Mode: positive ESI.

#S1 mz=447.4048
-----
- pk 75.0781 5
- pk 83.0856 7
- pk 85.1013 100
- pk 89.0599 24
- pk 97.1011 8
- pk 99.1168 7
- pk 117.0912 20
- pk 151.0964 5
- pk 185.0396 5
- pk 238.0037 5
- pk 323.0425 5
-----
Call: Tentatively 2-[2-[2-(2-octadecoxyethoxy)ethoxy]ethoxy]ethanol, CCCCCCCCCCCCCCCCCCOCCOCCOCCOCCO or a related isomer (C26H54O5, [M+H]+). Confidence 0.51. Observed at 8.5 min.
Candidates for C26H54O5 [M+H]+, with the chance of each: 2-[2-[2-(2-octadecoxyethoxy)ethoxy]ethoxy]ethanol, CCCCCCCCCCCCCCCCCCOCCOCCOCCOCCO (0.24) | 1-[2-[2-[2-(2-ethoxyethoxy)ethoxy]ethoxy]ethoxy]hexadecane, CCCCCCCCCCCCCCCCOCCOCCOCCOCCOCC (0.05) | CCCCCCCCCCCCCCOCC(C)OCC(C)OCC(C)OCC(C)O (in silico) (0.04) | not listed (0.67)
Peaks: 83.0856 C6H11+ | 85.1013 C6H13+ | 97.1011 C7H13+ | 99.1168 C7H15+ | 117.0912 C6H13O2+ | 151.0964 C6H15O4+

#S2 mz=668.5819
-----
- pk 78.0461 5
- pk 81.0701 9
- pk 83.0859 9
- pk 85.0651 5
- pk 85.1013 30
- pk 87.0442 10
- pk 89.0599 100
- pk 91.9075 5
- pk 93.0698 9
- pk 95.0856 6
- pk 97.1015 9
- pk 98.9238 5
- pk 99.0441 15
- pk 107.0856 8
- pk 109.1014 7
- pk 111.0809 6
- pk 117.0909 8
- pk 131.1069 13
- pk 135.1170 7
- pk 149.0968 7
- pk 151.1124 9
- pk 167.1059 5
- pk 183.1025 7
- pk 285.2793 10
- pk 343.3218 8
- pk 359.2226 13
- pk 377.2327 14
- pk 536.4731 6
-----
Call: Formula candidates: C40H78NO6+ (87% of fragment height). If right, neutral C40H74O6, [M+NH4]+. Assuming C40H78NO6+: assigned ions: 343.3218 C21H43O3+, 285.2793 C18H37O2+, 183.1025 C10H15O3+, 167.1059 C10H15O2+, 151.1124 C10H15O+, 149.0968 C10H13O+, 135.1170 C10H15+, 131.1069 C7H15O2+, 117.0909 C6H13O2+, 111.0809 C7H11O+, 109.1014 C8H13+, 107.0856 C8H11+, 99.0441 C5H7O2+, 97.1015 C7H13+, 95.0856 C7H11+, 93.0698 C7H9+, 87.0442 C4H7O2+, 85.1013 C6H13+, 85.0651 C5H9O+, 83.0859 C6H11+, 81.0701 C6H9+. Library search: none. Observed at 8.6 min.

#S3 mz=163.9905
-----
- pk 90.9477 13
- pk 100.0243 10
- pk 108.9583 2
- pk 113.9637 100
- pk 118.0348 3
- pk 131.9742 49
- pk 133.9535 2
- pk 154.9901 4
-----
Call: Likely inorganic or metal-containing ion. Confidence 0.80. Observed at 9.8 min.

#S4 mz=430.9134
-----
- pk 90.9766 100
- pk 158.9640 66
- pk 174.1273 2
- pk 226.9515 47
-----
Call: Probably not a sample metabolite as such: salt cluster ion, C6H6O12Na7+. Confidence 0.84. Observed at 9.7 min.

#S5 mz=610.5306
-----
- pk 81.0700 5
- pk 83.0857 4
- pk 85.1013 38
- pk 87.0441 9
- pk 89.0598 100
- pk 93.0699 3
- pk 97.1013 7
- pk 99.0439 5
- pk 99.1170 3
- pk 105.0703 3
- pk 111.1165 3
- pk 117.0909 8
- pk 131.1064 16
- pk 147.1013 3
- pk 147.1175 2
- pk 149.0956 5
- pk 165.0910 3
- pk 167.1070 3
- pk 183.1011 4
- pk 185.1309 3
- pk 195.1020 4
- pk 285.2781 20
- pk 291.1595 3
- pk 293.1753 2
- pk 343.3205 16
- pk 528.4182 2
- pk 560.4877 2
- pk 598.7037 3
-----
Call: Low-mass fragments fit 131.1064 C7H15O2+, 117.0909 C6H13O2+, 97.1013 C7H13+, 89.0598 C4H9O2+, 87.0441 C4H7O2+, 85.1013 C6H13+. Commonly read as 89.0598 (polyethylene glycol unit), though other structures fit. Formula: undetermined. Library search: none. Observed at 8.5 min.

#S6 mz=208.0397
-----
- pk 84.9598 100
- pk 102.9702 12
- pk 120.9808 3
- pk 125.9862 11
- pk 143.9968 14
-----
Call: Probably not a sample metabolite as such: calcium adduct ion, CaC7H10N3O2+. Confidence 0.80. Observed at 9.8 min.

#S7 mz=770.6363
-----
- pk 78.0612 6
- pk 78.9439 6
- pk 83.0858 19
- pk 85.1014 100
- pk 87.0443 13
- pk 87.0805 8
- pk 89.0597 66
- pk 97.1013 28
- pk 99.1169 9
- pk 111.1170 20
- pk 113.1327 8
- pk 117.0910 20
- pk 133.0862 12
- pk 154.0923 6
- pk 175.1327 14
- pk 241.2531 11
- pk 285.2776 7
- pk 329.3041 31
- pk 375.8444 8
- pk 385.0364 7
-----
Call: Ion formula probably C41H88NO11+. Confidence 0.57. Observed at 8.7 min.
Peaks: 83.0858 C6H11+ | 85.1014 C6H13+ | 87.0443 C4H7O2+ | 87.0805 C5H11O+ | 97.1013 C7H13+ | 99.1169 C7H15+ | 111.1170 C8H15+ | 113.1327 C8H17+ | 117.0910 C6H13O2+ | 175.1327 C9H19O3+ | 241.2531 C16H33O+ | 285.2776 C18H37O2+ | 329.3041 C20H41O3+

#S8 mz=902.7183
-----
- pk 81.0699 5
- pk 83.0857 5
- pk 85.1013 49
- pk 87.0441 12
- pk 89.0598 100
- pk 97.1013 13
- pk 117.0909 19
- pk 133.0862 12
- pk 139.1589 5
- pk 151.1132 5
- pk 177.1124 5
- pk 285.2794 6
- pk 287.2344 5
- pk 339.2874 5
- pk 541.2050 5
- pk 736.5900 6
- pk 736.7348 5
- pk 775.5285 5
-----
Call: Low-mass fragments fit 133.0862 C6H13O3+, 117.0909 C6H13O2+, 97.1013 C7H13+, 89.0598 C4H9O2+, 87.0441 C4H7O2+, 85.1013 C6H13+, 83.0857 C6H11+, 81.0699 C6H9+. Commonly read as 89.0598 (polyethylene glycol unit), though other structures fit. Formula: undetermined. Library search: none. Observed at 8.5 min.

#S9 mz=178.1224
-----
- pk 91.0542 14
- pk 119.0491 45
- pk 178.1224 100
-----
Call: The ion is C11H16NO+. Confidence 1.00. Observed at 9.7 min.
Candidates for C11H16NO [M]+, with the chance of each: trimethyl(phenacyl)azanium, C[N+](C)(C)CC(=O)c1ccccc1 (0.28) | (2-formylphenyl)methyl-trimethylazanium, C[N+](C)(C)Cc1ccccc1C=O (0.18) | [(E)-2-(4-hydroxyphenyl)ethenyl]-trimethylazanium, C[N+](C)(C)C=Cc1ccc(O)cc1 (0.13) | trimethyl-(4-methylbenzoyl)azanium, Cc1ccc(C(=O)[N+](C)(C)C)cc1 (0.05) | not listed (0.36)
Peaks: 91.0542 C7H7+ | 119.0491 C8H7O+ | 178.1224 C11H16NO+ precursor

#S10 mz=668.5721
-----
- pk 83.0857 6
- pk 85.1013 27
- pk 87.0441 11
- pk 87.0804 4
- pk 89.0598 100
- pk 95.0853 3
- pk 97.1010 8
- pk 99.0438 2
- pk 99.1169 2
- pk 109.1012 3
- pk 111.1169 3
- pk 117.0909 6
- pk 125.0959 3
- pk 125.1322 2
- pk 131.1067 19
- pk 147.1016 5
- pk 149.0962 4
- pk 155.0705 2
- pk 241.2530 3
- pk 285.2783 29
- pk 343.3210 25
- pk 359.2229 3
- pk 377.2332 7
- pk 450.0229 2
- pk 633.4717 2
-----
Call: Low-mass fragments fit 131.1067 C7H15O2+, 117.0909 C6H13O2+, 97.1010 C7H13+, 89.0598 C4H9O2+, 87.0441 C4H7O2+, 85.1013 C6H13+, 83.0857 C6H11+. Commonly read as 89.0598 (polyethylene glycol unit), though other structures fit. Formula candidates: C42H74N3O3+ (96% of fragment height). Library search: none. Observed at 8.6 min.

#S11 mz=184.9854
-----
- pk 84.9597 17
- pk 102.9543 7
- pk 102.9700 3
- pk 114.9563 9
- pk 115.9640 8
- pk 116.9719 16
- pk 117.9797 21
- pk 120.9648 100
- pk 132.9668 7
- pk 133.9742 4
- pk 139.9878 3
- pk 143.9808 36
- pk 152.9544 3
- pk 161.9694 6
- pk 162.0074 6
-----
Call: Likely inorganic or metal-containing ion. Confidence 0.80. Observed at 9.7 min.

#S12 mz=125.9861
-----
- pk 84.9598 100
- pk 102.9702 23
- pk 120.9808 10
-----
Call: Probably not a sample metabolite as such: calcium adduct ion, CaC3H4NO2+. Confidence 0.65. Observed at 9.8 min.

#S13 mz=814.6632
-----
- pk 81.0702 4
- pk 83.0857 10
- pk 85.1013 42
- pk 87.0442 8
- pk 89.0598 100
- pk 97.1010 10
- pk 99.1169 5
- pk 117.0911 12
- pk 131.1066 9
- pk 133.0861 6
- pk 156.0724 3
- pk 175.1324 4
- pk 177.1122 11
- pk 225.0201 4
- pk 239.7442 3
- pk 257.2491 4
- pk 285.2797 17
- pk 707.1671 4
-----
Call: Tentatively CCCCCCCCCCCCCCCCCCOCCOCCOCCCCCOCCOCCOCCOCCOCCOCCOCCOCCO or a related isomer (C43H88O12, [M+NH4]+). Confidence 0.51. Observed at 8.6 min.
Peaks: 83.0857 C6H11+ | 85.1013 C6H13+ | 87.0442 C4H7O2+ | 97.1010 C7H13+ | 99.1169 C7H15+ | 117.0911 C6H13O2+ | 131.1066 C7H15O2+ | 285.2797 C18H37O2+

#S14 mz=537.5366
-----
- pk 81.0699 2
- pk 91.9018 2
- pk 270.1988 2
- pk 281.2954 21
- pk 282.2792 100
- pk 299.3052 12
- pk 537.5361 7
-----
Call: [M+H]+ of C34H68N2O2; probably N-[2-(hexadecanoylamino)ethyl]hexadecanamide, CCCCCCCCCCCCCCCC(=O)NCCNC(=O)CCCCCCCCCCCCCCC or a near isomer. Class: Fatty Acyls. Confidence 0.73. Observed at 8.8 min.
Candidates for C34H68N2O2 [M+H]+, with the chance of each: N-[2-(hexadecanoylamino)ethyl]hexadecanamide, CCCCCCCCCCCCCCCC(=O)NCCNC(=O)CCCCCCCCCCCCCCC (0.73) | 2-hexyl-N-[2-(2-hexyldecanoylamino)ethyl]decanamide, CCCCCCCCC(CCCCCC)C(=O)NCCNC(=O)C(CCCCCC)CCCCCCCC (0.04) | not listed (0.23)
Peaks: 281.2954 C18H37N2+ | 282.2792 C18H36NO+ | 299.3052 C18H39N2O+ | 537.5361 C34H69N2O2+ precursor

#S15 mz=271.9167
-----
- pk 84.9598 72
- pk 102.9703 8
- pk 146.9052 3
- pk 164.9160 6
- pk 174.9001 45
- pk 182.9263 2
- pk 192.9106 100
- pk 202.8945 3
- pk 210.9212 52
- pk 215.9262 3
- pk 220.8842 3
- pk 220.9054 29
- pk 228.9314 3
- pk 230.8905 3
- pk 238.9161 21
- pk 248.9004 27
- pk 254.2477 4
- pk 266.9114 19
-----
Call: Likely inorganic or metal-containing ion. Confidence 0.80. Observed at 9.8 min.

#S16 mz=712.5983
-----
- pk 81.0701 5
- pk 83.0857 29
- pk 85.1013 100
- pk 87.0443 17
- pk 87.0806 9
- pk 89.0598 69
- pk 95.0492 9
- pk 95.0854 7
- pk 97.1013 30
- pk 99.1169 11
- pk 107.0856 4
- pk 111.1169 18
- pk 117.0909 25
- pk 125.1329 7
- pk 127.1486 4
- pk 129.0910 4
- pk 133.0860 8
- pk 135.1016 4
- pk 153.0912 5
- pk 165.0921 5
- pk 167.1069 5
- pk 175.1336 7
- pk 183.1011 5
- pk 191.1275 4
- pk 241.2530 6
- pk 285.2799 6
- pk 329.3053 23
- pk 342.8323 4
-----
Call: Low-mass fragments fit 133.0860 C6H13O3+, 125.1329 C9H17+, 117.0909 C6H13O2+, 111.1169 C8H15+, 99.1169 C7H15+, 97.1013 C7H13+, 95.0854 C7H11+, 95.0492 C6H7O+, 89.0598 C4H9O2+, 87.0806 C5H11O+, 87.0443 C4H7O2+, 85.1013 C6H13+, 83.0857 C6H11+, 81.0701 C6H9+. Commonly read as 89.0598 (polyethylene glycol unit), though other structures fit. Formula candidates: C42H83NO5P+ (97% of fragment height). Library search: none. Observed at 8.5 min.

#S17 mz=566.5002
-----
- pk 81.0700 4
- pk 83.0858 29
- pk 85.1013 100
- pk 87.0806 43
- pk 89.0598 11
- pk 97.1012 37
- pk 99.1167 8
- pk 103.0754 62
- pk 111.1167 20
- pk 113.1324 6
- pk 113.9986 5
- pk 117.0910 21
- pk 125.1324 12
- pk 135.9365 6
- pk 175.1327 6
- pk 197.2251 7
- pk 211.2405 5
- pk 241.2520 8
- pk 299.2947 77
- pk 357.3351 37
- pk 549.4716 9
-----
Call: Tentatively CCCCCCCCCCCCCCCOCC(C)OCC(C)OCC(C)OCC(C)OCCOCCO or a related isomer (C31H64O7, [M+NH4]+). Class: Organooxygen compounds. Confidence 0.51. Observed at 8.5 min.
Peaks: 83.0858 C6H11+ | 85.1013 C6H13+ | 87.0806 C5H11O+ | 97.1012 C7H13+ | 99.1167 C7H15+ | 103.0754 C5H11O2+ | 111.1167 C8H15+ | 113.1324 C8H17+ | 117.0910 C6H13O2+ | 125.1324 C9H17+ | 175.1327 C9H19O3+ | 241.2520 C16H33O+ | 299.2947 C19H39O2+ | 549.4716 C31H65O7+

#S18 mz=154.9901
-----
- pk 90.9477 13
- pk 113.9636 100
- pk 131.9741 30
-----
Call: Likely inorganic or metal-containing ion. Confidence 0.80. Observed at 9.8 min.

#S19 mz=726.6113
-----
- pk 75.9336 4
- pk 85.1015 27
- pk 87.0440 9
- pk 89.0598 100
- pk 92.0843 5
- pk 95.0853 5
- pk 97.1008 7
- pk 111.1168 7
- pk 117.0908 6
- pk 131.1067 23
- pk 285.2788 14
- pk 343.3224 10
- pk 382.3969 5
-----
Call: Low-mass fragments fit 131.1067 C7H15O2+, 117.0908 C6H13O2+, 111.1168 C8H15+, 97.1008 C7H13+, 95.0853 C7H11+, 89.0598 C4H9O2+, 87.0440 C4H7O2+, 85.1015 C6H13+. Commonly read as 89.0598 (polyethylene glycol unit), though other structures fit. Formula: undetermined. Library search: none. Observed at 8.7 min.

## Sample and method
Organism listed for the study: Homo sapiens
Instrument: Q Exactive
Material: surface swab
Setting: house
Extract: ethanol
Project: Homechem LCMS data
Accession: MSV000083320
